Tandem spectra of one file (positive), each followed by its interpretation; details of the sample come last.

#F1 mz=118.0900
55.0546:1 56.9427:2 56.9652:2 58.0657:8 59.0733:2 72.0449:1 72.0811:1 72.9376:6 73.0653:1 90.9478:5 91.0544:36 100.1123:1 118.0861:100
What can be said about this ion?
No formula scored well. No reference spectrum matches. It comes off at 294 s.

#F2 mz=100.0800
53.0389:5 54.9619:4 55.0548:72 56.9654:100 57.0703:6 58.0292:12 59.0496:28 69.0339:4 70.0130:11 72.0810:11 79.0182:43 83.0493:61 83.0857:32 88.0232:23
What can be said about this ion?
No formula scored well. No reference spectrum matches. It comes off at 294 s.

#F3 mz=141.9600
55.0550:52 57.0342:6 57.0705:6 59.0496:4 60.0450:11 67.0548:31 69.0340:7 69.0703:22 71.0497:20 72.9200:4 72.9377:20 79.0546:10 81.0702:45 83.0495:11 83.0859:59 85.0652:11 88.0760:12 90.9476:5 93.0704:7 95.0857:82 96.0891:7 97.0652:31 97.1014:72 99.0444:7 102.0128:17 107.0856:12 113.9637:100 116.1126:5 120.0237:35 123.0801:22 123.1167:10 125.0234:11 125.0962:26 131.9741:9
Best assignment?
No formula scored well. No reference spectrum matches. It comes off at 293 s.

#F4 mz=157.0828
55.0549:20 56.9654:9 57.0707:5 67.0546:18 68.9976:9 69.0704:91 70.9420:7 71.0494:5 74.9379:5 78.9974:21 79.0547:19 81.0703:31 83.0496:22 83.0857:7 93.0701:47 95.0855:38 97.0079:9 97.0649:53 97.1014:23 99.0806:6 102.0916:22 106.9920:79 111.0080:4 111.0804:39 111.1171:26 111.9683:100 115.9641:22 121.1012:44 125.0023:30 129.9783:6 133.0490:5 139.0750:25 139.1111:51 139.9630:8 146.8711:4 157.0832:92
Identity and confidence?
Best ion formula, uncertain: C6H14NaO3+. Another ion of the same compound would help confirm this. Some main peaks are unassigned, so the spectrum may be mixed. It comes off at 296 s.

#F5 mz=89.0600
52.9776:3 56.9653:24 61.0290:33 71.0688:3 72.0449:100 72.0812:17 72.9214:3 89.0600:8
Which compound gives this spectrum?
Composition C4H9O2+; not identified further. This scan alone may not settle the call. Some main peaks are unassigned, so the spectrum may be mixed. It comes off at 298 s.

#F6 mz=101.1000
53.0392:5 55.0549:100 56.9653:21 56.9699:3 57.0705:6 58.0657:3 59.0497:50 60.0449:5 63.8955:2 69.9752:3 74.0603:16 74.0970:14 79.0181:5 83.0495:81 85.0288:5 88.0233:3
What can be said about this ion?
No formula scored well. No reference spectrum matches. It comes off at 293 s.

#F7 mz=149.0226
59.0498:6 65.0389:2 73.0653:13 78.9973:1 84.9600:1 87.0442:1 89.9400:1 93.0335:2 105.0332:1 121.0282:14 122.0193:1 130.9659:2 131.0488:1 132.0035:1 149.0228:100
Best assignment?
Composition C8H5O3+; not identified further. This scan alone may not settle the call. It comes off at 294 s.

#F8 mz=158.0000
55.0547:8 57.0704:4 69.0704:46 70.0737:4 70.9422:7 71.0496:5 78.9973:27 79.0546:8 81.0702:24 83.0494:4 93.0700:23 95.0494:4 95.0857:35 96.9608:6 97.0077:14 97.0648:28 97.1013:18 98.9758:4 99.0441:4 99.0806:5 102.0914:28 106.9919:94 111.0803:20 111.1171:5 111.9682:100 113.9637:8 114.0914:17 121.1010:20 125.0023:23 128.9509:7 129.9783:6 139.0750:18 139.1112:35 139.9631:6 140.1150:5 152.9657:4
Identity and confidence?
No formula scored well. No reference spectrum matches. It comes off at 292 s.

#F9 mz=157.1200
55.0548:20[C4H7+ (C5H10O2 lost)] 56.9655:7 57.0704:6[C4H9+ (C5H8O2 lost)] 67.0548:8[C5H7+ (C4H10O2 lost)] 68.9975:6 69.0703:88[C5H9+ (C4H8O2 lost)] 70.9423:8 71.0496:7[C4H7O+ (C5H10O lost)] 78.9974:34 79.0546:18[C6H7+ (C3H10O2 lost)] 81.0701:42[C6H9+ (C3H8O2 lost)] 83.0494:10[C5H7O+ (C4H10O lost)] 83.0860:17[C6H11+ (C3H6O2 lost)] 85.0651:5[C5H9O+ (C4H8O lost)] 93.0701:60[C7H9+ (C2H8O2 lost)] 95.0858:33[C7H11+ (C2H6O2 lost)] 97.0076:9 97.0651:45[C6H9O+ (C3H8O lost)] 97.1015:23[C7H13+ (C2H4O2 lost)] 99.0442:6[C5H7O2+ (C4H10 lost)] 99.0809:6[C6H11O+ (C3H6O lost)] 101.0235:6 102.0917:28 106.9919:92 111.0447:7 111.0804:40[C7H11O+ (C2H6O lost)] 111.1170:25[C8H15+ (CH2O2 lost)] 111.9683:100 115.9642:16 121.1009:39[C9H13+ (2 H2O lost)] 125.0027:24 129.9789:10 139.0745:35 139.1114:47[C9H15O+ (H2O lost)] 139.9634:6 157.1219:16[precursor]
Identity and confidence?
Composition C9H17O2+; not identified further. It comes off at 294 s.

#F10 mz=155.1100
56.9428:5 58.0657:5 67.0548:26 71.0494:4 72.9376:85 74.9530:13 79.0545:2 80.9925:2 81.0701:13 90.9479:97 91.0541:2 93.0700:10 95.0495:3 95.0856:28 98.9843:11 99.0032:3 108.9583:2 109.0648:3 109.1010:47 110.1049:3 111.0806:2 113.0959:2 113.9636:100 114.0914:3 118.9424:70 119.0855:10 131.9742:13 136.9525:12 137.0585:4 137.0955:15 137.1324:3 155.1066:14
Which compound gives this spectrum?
No formula scored well. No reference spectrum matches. It comes off at 294 s.

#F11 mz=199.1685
55.0549:7[C4H7+ (C8H16O2 lost)] 67.0547:3 69.0704:100[C5H9+ (C7H14O2 lost)] 74.0968:18 81.0702:2 83.0859:9[C6H11+ (C6H12O2 lost)] 95.0859:3 96.9609:3 100.0759:3 107.0859:2 109.1014:2 111.1168:55[C8H15+ (C4H8O2 lost)] 112.1204:2 121.1012:3 128.9503:3 135.1169:2 163.1476:3
Identity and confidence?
Ion C12H23O2+, likely [M+H]+ of C12H22O2; structure open. It comes off at 294 s.

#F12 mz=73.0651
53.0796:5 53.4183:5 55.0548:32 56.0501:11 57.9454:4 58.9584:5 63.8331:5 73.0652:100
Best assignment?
Composition C4H9O+; not identified further. This scan alone may not settle the call. It comes off at 296 s.

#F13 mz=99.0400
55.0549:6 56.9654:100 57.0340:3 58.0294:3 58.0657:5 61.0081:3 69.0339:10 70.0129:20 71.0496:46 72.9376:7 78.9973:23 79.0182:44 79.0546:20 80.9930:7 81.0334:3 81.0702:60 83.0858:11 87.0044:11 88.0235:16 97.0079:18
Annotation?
No formula scored well. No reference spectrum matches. It comes off at 294 s.

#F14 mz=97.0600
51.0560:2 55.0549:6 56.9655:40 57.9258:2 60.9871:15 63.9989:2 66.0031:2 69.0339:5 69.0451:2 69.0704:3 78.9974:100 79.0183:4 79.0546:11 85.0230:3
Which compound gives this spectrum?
No formula scored well. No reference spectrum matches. It comes off at 297 s.

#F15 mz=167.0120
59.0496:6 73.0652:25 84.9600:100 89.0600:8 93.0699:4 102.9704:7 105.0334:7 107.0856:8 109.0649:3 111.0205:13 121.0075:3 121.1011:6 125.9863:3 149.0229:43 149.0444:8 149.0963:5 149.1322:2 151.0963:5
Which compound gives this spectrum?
Fragments with one fitting formula: 59.0496 C3H7O+. No formula scored well. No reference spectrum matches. It comes off at 291 s.

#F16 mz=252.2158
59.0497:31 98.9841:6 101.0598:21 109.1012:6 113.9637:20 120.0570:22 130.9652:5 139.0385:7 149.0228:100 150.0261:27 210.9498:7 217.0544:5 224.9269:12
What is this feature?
No formula scored well. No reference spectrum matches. It comes off at 295 s.

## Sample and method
The study covers: Bacteria, Fungi
Acquired on: Q Exactive Plus
Material: building material coupon swab
Setting: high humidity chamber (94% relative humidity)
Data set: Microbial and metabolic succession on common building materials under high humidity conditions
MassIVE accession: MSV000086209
